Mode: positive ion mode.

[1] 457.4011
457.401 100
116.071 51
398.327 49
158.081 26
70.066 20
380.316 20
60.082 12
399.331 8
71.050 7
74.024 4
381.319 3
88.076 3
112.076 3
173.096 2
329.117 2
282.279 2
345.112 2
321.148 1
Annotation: Fragments with one fitting formula: 158.081 C7H12NO3+, 116.071 C5H10NO2+, 88.076 C4H10NO+. No confident formula. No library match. Retention time: 37.5 min.

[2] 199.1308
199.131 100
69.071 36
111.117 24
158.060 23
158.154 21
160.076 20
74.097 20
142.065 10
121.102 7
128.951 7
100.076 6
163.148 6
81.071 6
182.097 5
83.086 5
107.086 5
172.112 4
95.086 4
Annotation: No confident formula. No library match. Retention time: 37.5 min.

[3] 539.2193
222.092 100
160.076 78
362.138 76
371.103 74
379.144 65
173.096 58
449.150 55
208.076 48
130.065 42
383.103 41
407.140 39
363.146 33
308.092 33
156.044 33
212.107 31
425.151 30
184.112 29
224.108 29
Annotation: Fragments with one fitting formula: 130.065 C9H8N+. No confident formula. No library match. Retention time: 37.5 min.

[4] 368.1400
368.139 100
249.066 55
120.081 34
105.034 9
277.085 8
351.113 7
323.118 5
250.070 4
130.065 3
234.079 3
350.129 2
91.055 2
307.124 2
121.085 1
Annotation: Fragments with one fitting formula: 130.065 C9H8N+, 120.081 C8H10N+. No confident formula. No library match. Retention time: 37.5 min.

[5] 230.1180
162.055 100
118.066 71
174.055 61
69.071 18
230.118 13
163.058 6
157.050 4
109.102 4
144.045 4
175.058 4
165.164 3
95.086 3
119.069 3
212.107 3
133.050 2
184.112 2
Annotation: Fragments with one fitting formula: 118.066 C8H8N+. No confident formula. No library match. Retention time: 37.5 min.

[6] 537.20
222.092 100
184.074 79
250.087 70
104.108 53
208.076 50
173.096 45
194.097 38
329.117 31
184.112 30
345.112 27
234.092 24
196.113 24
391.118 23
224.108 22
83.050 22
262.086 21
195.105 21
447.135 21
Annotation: Fragments with one fitting formula: 104.108 C5H14NO+. No confident formula. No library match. Retention time: 37.5 min.

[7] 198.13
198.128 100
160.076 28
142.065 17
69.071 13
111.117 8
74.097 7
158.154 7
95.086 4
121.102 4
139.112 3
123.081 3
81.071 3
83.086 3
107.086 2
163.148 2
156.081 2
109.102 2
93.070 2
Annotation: Fragments with one fitting formula: 156.081 C11H10N+, 121.102 C9H13+, 111.117 C8H15+, 109.102 C8H13+, 107.086 C8H11+, 95.086 C7H11+, 93.070 C7H9+. No confident formula. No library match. Retention time: 37.6 min.

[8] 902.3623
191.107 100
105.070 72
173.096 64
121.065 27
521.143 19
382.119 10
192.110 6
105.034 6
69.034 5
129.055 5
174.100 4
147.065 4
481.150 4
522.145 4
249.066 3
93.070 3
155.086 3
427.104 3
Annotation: Fragments with one fitting formula: 121.065 C8H9O+, 105.070 C8H9+. No confident formula. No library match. Retention time: 37.6 min.

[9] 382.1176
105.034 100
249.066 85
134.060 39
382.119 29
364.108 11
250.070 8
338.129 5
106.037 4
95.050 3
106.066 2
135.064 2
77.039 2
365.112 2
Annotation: No confident formula. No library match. Retention time: 37.6 min.

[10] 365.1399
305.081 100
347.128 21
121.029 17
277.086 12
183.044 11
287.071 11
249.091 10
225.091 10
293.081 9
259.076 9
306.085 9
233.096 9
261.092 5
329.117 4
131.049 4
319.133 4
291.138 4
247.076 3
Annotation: No confident formula. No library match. Retention time: 37.6 min.

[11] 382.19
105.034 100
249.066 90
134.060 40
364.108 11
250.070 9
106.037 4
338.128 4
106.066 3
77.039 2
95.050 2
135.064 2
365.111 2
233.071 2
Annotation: No confident formula. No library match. Retention time: 37.6 min.

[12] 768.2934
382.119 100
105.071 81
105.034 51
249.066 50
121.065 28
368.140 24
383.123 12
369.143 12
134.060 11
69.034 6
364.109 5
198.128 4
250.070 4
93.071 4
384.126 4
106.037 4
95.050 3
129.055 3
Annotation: Fragments with one fitting formula: 121.065 C8H9O+, 105.071 C8H9+. No confident formula. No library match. Retention time: 37.6 min.

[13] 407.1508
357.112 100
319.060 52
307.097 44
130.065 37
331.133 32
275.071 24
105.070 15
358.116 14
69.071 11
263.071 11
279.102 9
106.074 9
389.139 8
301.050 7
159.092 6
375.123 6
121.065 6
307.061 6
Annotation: Fragments with one fitting formula: 159.092 C10H11N2+, 130.065 C9H8N+, 121.065 C8H9O+, 105.070 C8H9+. No confident formula. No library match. Retention time: 37.6 min.

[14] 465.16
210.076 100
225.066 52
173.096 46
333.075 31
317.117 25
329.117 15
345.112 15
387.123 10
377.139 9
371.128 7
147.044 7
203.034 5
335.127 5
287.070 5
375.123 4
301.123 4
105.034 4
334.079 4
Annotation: Likely calcium adduct ion: CaC17H33N2O8S+. (p = 0.53). Retention time: 37.7 min.

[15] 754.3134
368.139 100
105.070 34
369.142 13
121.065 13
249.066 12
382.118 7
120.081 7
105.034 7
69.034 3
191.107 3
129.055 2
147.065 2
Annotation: Fragments with one fitting formula: 121.065 C8H9O+, 120.081 C8H10N+, 105.070 C8H9+. No confident formula. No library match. Retention time: 37.7 min.

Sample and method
Source: Aspergillus terreus
MS platform: Q Exactive
Title: FAC-MS A terreus
Repository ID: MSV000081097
